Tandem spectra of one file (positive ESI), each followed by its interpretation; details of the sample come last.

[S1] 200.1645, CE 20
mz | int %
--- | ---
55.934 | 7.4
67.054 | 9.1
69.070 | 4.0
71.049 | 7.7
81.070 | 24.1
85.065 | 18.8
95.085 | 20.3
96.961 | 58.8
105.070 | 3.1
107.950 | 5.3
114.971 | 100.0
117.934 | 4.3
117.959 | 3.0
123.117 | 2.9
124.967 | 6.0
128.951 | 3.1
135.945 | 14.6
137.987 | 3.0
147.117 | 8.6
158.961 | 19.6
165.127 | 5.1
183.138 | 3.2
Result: Ion formula probably C11H22NO2+. The call may need more than this one scan. Some main peaks are unassigned, so the spectrum may be mixed. Retention time: 11.8 min.

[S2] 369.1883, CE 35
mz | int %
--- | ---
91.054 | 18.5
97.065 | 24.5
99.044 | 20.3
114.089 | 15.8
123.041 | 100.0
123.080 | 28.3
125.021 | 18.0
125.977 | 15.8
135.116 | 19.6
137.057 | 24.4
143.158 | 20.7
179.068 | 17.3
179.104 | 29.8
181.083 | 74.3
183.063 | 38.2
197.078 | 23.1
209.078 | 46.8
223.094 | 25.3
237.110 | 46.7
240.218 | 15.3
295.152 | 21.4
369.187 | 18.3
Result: Ion C17H30NaO7+, likely [M+Na]+ of C17H30O7; structure open. Retention time: 11.9 min.
Peaks: m/z 369.187 C17H30NaO7+ precursor; m/z 237.110 C11H18NaO4+; m/z 223.094 C10H16NaO4+; m/z 209.078 C9H14NaO4+; m/z 197.078 C8H14NaO4+; m/z 183.063 C7H12NaO4+; m/z 181.083 C8H14NaO3+; m/z 179.104 C9H16NaO2+; m/z 179.068 C8H12NaO3+; m/z 137.057 C6H10NaO2+; m/z 135.116 C10H15+; m/z 125.021 C4H6NaO3+; m/z 123.080 C8H11O+; m/z 123.041 C5H8NaO2+; m/z 99.044 C5H7O2+; m/z 97.065 C6H9O+; m/z 91.054 C7H7+

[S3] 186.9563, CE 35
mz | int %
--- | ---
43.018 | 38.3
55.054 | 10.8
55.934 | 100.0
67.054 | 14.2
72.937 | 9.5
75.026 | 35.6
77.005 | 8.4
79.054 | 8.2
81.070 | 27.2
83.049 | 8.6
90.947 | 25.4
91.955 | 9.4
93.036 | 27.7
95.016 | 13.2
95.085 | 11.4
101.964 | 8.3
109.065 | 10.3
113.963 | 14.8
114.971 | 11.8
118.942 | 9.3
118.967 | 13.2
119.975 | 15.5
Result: Likely iron adduct ion: FeC4H5NO4+. Retention time: 11.9 min.

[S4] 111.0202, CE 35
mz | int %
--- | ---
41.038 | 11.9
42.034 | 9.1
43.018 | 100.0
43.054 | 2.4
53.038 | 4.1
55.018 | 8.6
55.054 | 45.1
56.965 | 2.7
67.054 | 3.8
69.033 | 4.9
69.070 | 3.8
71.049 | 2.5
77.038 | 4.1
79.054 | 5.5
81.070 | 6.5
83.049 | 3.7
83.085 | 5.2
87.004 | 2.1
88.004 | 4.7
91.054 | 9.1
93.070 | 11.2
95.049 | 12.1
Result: Small ions: 55.018 C3H3O+, 43.018 C2H3O+. No confident formula. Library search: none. Retention time: 11.9 min.

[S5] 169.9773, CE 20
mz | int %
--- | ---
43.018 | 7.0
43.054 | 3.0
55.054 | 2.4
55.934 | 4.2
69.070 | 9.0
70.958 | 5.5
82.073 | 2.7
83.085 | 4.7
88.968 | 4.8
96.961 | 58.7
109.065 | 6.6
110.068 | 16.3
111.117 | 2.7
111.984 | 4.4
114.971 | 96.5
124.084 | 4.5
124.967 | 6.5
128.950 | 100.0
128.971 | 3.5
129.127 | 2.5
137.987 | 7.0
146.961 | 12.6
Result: Likely inorganic or metal-containing ion. Retention time: 11.9 min.

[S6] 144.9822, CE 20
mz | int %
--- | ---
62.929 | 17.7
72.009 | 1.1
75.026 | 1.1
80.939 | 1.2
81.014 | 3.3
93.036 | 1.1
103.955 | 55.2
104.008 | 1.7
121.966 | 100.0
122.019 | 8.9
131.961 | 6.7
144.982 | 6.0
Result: Likely inorganic or metal-containing ion. A better scan would help confirm this. Retention time: 11.9 min.

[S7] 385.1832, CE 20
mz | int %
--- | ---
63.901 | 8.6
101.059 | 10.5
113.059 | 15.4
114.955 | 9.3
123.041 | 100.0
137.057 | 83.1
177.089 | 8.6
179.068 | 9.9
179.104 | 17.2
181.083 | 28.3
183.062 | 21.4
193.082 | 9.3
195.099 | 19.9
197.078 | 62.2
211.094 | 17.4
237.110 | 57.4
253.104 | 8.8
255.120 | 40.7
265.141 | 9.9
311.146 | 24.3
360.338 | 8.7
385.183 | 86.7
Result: Ion formula probably C17H30NaO8+. Retention time: 12.0 min.
Peaks: m/z 385.183 C17H30NaO8+ precursor; m/z 311.146 C14H24NaO6+ loss of C3H6O2; m/z 255.120 C11H20NaO5+; m/z 253.104 C11H18NaO5+; m/z 237.110 C11H18NaO4+; m/z 211.094 C9H16NaO4+; m/z 197.078 C8H14NaO4+; m/z 195.099 C9H16NaO3+; m/z 193.082 C9H14NaO3+; m/z 183.062 C7H12NaO4+; m/z 181.083 C8H14NaO3+; m/z 179.104 C9H16NaO2+; m/z 179.068 C8H12NaO3+; m/z 177.089 C9H14NaO2+; m/z 137.057 C6H10NaO2+; m/z 123.041 C5H8NaO2+; m/z 113.059 C6H9O2+; m/z 101.059 C5H9O2+

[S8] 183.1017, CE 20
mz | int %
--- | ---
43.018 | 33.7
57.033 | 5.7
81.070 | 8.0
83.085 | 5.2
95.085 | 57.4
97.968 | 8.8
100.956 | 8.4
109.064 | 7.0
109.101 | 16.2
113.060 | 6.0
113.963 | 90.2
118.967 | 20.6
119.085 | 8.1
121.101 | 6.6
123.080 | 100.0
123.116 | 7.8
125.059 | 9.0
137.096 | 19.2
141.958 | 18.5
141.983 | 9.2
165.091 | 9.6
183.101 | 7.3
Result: Ion C10H15O3+, likely [M+H]+ of C10H14O3; structure open. Retention time: 12.1 min.
Peaks: m/z 183.101 C10H15O3+ precursor; m/z 165.091 C10H13O2+ loss of H2O; m/z 137.096 C9H13O+ loss of CH2O2; m/z 125.059 C7H9O2+ loss of C3H6O; m/z 123.080 C8H11O+ loss of C2H4O2; m/z 121.101 C9H13+ loss of CH2O3; m/z 119.085 C9H11+ loss of CH2O2 + H2O; m/z 113.060 C6H9O2+ loss of C4H6O; m/z 109.101 C8H13+ loss of C2H2O3; m/z 109.064 C7H9O+ loss of C3H6O2; m/z 95.085 C7H11+ loss of C3H4O3; m/z 83.085 C6H11+; m/z 81.070 C6H9+; m/z 57.033 C3H5O+; m/z 43.018 C2H3O+

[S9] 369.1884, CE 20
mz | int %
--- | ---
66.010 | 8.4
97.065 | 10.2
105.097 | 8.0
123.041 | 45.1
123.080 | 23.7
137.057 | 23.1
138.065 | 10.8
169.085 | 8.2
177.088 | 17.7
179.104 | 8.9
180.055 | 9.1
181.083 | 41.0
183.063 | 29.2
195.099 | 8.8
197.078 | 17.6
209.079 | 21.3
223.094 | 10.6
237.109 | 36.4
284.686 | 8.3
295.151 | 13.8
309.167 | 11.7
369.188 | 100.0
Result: Ion C17H30NaO7+, likely [M+Na]+ of C17H30O7; structure open. Retention time: 12.1 min.
Peaks: m/z 369.188 C17H30NaO7+ precursor; m/z 309.167 C15H26NaO5+ loss of C2H4O2; m/z 295.151 C14H24NaO5+ loss of C3H6O2; m/z 237.109 C11H18NaO4+; m/z 223.094 C10H16NaO4+; m/z 209.079 C9H14NaO4+; m/z 197.078 C8H14NaO4+; m/z 195.099 C9H16NaO3+; m/z 183.063 C7H12NaO4+; m/z 181.083 C8H14NaO3+; m/z 179.104 C9H16NaO2+; m/z 177.088 C9H14NaO2+; m/z 169.085 C9H13O3+; m/z 137.057 C6H10NaO2+; m/z 123.080 C8H11O+; m/z 123.041 C5H8NaO2+; m/z 97.065 C6H9O+; m/z 66.010 C4H2O+•

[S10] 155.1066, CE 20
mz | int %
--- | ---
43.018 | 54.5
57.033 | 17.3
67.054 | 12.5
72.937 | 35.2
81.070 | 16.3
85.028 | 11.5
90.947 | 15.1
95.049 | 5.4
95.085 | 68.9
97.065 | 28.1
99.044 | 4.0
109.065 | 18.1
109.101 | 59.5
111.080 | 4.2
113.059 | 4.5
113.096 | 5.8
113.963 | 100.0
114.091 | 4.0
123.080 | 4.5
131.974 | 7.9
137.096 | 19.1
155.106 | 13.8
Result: Composition C9H15O2+; not identified further. Retention time: 12.1 min.
Candidates, with the chance of each: 5-pentyl-3H-furan-2-one, CCCCCC1=CCC(=O)O1 as [M+H]+ (0.09); 4-oxononanoic acid, CCCCCC(=O)CCC(=O)O as [M+H-H2O]+ (0.06); none of these (0.85)
Peaks: m/z 155.106 C9H15O2+ precursor; m/z 137.096 C9H13O+ loss of H2O; m/z 123.080 C8H11O+ loss of CH4O; m/z 113.096 C7H13O+ loss of C2H2O; m/z 113.059 C6H9O2+ loss of C3H6; m/z 111.080 C7H11O+ loss of C2H4O; m/z 109.101 C8H13+ loss of CH2O2; m/z 109.065 C7H9O+ loss of C2H6O; m/z 99.044 C5H7O2+ loss of C4H8; m/z 97.065 C6H9O+ loss of C3H6O; m/z 95.085 C7H11+ loss of C2H4O2; m/z 95.049 C6H7O+ loss of C3H8O; m/z 85.028 C4H5O2+ loss of C5H10; m/z 81.070 C6H9+ loss of C3H6O2; m/z 67.054 C5H7+ loss of C4H8O2; m/z 57.033 C3H5O+ loss of C6H10O; m/z 43.018 C2H3O+

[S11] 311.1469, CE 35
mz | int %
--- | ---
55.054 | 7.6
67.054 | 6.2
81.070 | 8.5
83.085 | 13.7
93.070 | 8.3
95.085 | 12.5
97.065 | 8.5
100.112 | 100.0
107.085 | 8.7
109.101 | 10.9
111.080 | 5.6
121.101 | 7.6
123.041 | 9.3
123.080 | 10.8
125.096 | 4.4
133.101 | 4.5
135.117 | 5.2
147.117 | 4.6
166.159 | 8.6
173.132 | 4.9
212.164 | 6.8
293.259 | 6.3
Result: Ion formula probably C14H24NaO6+. A better scan would help confirm this. Some main peaks are unassigned, so the spectrum may be mixed. The spectrum may be mixed. Retention time: 12.1 min.

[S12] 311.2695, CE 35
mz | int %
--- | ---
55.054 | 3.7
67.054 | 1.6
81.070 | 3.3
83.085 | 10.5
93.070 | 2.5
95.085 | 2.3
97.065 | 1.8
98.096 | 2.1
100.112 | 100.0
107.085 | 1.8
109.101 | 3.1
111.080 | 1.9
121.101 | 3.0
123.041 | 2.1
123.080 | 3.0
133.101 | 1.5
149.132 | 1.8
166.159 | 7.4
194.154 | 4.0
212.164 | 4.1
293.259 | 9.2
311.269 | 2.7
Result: Tentatively 1,8-diazacycloicosane-9,20-dione, O=C1CCCCCCCCCCC(=O)NCCCCCCN1 (C18H34N2O2, [M+H]+). The spectrum may be mixed. Retention time: 12.1 min.
Candidates for C18H34N2O2 [M+H]+, with the chance of each: 1,8-diazacycloicosane-9,20-dione, O=C1CCCCCCCCCCC(=O)NCCCCCCN1 (0.52); none of these (0.48)
Peaks: m/z 311.269 C18H35N2O2+ precursor; m/z 293.259 C18H33N2O+ loss of H2O; m/z 212.164 C12H22NO2+ loss of C6H13N; m/z 166.159 C11H20N+; m/z 100.112 C6H14N+; m/z 83.085 C6H11+

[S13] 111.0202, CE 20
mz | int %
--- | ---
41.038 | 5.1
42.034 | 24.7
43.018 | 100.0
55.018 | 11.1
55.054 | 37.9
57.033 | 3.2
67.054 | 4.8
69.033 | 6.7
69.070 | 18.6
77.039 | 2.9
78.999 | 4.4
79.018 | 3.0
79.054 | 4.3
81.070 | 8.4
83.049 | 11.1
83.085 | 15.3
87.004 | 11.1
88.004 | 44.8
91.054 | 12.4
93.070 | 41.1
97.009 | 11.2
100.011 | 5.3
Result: Small ions: 55.018 C3H3O+, 43.018 C2H3O+. No confident formula. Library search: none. Retention time: 12.1 min.

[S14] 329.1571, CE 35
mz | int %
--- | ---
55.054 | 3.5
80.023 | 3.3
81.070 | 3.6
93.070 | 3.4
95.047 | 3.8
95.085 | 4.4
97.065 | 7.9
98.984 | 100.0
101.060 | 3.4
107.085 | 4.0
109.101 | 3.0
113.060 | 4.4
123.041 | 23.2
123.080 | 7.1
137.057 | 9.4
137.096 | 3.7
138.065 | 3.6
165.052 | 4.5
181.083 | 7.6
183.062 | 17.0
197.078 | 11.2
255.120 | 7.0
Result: Ion formula probably C14H26NaO7+. Another ion of the same compound would help confirm this. Retention time: 12.1 min.
Peaks: m/z 255.120 C11H20NaO5+ loss of C3H6O2; m/z 197.078 C8H14NaO4+; m/z 183.062 C7H12NaO4+; m/z 181.083 C8H14NaO3+; m/z 165.052 C7H10NaO3+; m/z 137.057 C6H10NaO2+; m/z 123.080 C8H11O+; m/z 123.041 C5H8NaO2+; m/z 113.060 C6H9O2+; m/z 97.065 C6H9O+; m/z 95.085 C7H11+

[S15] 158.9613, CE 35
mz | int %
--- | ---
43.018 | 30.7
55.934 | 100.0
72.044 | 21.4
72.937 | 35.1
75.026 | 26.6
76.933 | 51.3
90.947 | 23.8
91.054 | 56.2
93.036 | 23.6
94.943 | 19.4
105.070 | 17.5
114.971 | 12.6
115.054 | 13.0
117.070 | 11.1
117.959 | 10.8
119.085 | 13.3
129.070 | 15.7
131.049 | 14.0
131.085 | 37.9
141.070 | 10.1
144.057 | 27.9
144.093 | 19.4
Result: Likely iron adduct ion: FeC3H5NO3+. Retention time: 12.2 min.

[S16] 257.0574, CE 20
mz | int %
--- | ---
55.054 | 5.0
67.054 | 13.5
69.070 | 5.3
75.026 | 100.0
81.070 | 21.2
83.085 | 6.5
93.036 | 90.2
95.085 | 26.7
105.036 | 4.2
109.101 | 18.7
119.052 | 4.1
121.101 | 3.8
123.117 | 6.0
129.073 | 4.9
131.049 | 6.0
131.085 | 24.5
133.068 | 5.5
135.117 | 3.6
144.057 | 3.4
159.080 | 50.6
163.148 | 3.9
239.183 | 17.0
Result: Losses from the precursor: H3PO4 to 159.080. Small ions: 131.085 C10H11+, 109.101 C8H13+, 95.085 C7H11+, 83.085 C6H11+, 81.070 C6H9+, 69.070 C5H9+, 67.054 C5H7+, 55.054 C4H7+. No confident formula. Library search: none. The spectrum may be mixed. Retention time: 12.2 min.

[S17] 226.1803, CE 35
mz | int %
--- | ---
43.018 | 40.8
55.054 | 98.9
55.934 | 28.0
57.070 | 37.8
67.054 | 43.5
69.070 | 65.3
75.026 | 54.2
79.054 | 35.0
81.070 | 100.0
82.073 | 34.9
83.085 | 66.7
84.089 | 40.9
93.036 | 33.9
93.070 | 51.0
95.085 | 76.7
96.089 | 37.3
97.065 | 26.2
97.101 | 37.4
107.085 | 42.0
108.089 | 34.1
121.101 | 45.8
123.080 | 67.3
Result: Ion formula probably C13H24NO2+. Retention time: 12.2 min.
Peaks: m/z 123.080 C8H11O+; m/z 121.101 C9H13+; m/z 107.085 C8H11+; m/z 97.101 C7H13+; m/z 97.065 C6H9O+; m/z 95.085 C7H11+; m/z 93.070 C7H9+; m/z 83.085 C6H11+; m/z 81.070 C6H9+; m/z 79.054 C6H7+; m/z 69.070 C5H9+; m/z 67.054 C5H7+; m/z 57.070 C4H9+; m/z 55.054 C4H7+; m/z 43.018 C2H3O+

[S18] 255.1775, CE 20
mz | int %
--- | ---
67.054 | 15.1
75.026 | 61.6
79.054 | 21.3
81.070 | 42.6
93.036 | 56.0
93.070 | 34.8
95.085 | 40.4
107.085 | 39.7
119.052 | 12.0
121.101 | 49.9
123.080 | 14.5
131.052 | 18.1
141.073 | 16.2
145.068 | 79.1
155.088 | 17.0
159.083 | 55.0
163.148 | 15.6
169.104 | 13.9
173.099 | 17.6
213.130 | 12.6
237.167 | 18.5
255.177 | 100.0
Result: Losses from the precursor: H2O to 237.167, C3H6 to 213.130. Ranked ion formulas (unconfirmed): C15H27OS+ (100% of fragment height). Assuming C15H27OS+: fragment formulas: 237.167 C15H25S+, 213.130 C12H21OS+, 173.099 C9H17OS+, 169.104 C10H17S+, 163.148 C12H19+, 159.083 C8H15OS+, 155.088 C9H15S+, 145.068 C7H13OS+, 141.073 C8H13S+, 131.052 C6H11OS+, 123.080 C8H11O+, 121.101 C9H13+, 119.052 C5H11OS+, 107.085 C8H11+, 95.085 C7H11+, 93.070 C7H9+, 93.036 C3H9OS+, 81.070 C6H9+, 79.054 C6H7+, 75.026 C3H7S+, 67.054 C5H7+. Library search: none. Retention time: 12.2 min.

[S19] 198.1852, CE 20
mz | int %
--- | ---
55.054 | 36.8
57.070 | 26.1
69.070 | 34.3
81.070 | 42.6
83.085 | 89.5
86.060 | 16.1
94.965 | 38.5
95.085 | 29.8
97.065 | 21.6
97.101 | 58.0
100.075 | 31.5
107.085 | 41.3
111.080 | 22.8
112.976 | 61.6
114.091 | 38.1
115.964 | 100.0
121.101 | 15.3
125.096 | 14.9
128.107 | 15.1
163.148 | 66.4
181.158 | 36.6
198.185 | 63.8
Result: Composition C12H24NO+; not identified further. Retention time: 12.2 min.
Candidates for C12H25NO2 [M+H-H2O]+, with the chance of each: 3-hydroxydodecanamide, CCCCCCCCCC(O)CC(N)=O (0.07); CCCCCCC(O)CCCCC(N)=O (in silico) (0.03); none of these (0.90)
Peaks: m/z 198.185 C12H24NO+ precursor; m/z 181.158 C12H21O+ loss of NH3; m/z 163.148 C12H19+ loss of H2O + NH3; m/z 128.107 C7H14NO+ loss of C5H10; m/z 125.096 C8H13O+ loss of C4H11N; m/z 121.101 C9H13+ loss of C3H11NO; m/z 114.091 C6H12NO+ loss of C6H12; m/z 111.080 C7H11O+ loss of C5H13N; m/z 107.085 C8H11+ loss of C4H13NO; m/z 100.075 C5H10NO+ loss of C7H14; m/z 97.101 C7H13+; m/z 97.065 C6H9O+; m/z 95.085 C7H11+; m/z 86.060 C4H8NO+; m/z 83.085 C6H11+; m/z 81.070 C6H9+; m/z 69.070 C5H9+; m/z 57.070 C4H9+; m/z 55.054 C4H7+

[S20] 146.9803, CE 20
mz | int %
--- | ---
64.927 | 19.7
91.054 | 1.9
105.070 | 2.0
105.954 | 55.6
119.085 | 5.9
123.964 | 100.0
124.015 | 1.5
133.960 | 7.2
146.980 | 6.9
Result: Likely inorganic or metal-containing ion. Retention time: 12.2 min.

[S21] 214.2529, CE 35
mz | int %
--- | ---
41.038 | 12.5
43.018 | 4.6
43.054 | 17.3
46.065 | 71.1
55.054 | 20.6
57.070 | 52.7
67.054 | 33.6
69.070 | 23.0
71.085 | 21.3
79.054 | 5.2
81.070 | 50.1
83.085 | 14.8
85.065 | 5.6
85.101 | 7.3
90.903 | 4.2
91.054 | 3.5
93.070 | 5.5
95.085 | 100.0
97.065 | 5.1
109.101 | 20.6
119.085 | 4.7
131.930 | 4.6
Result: Ion C14H32N+, likely [M+H]+ of C14H31N; structure open. The spectrum may be mixed. Retention time: 12.3 min.
Candidates for C14H31N [M]+, with the chance of each: N,N-Dimethyldodecylamine, CCCCCCCCCCCCN(C)C (0.11); none of these (0.89)
Peaks: m/z 85.101 C6H13+; m/z 83.085 C6H11+; m/z 71.085 C5H11+; m/z 69.070 C5H9+; m/z 57.070 C4H9+; m/z 55.054 C4H7+; m/z 46.065 C2H8N+; m/z 43.054 C3H7+; m/z 41.038 C3H5+

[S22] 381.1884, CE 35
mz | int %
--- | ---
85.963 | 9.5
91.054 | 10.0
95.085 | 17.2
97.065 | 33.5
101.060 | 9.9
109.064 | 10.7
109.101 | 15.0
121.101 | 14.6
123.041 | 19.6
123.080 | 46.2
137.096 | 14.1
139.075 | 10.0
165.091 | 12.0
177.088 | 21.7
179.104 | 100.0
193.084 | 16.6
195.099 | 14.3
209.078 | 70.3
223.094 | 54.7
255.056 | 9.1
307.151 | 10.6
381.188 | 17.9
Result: Ion formula probably C18H30NaO7+. The call may need more than this one scan. Retention time: 12.3 min.
Peaks: m/z 381.188 C18H30NaO7+ precursor; m/z 307.151 C15H24NaO5+ loss of C3H6O2; m/z 223.094 C10H16NaO4+; m/z 209.078 C9H14NaO4+; m/z 195.099 C9H16NaO3+; m/z 193.084 C9H14NaO3+; m/z 179.104 C9H16NaO2+; m/z 177.088 C9H14NaO2+; m/z 165.091 C10H13O2+; m/z 139.075 C8H11O2+; m/z 137.096 C9H13O+; m/z 123.080 C8H11O+; m/z 123.041 C5H8NaO2+; m/z 121.101 C9H13+; m/z 109.101 C8H13+; m/z 109.064 C7H9O+; m/z 101.060 C5H9O2+; m/z 97.065 C6H9O+; m/z 95.085 C7H11+; m/z 91.054 C7H7+

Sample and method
Sample origin: Homo sapiens
Acquired on: Thermo Orbitrap Fusion Lumos Tribrid
Method: reversed-phase positive mode
Treatment: untreated control
Material: CAR-T cells
Health: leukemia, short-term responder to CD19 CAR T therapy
Sample: outcome: Short term responders
Dataset: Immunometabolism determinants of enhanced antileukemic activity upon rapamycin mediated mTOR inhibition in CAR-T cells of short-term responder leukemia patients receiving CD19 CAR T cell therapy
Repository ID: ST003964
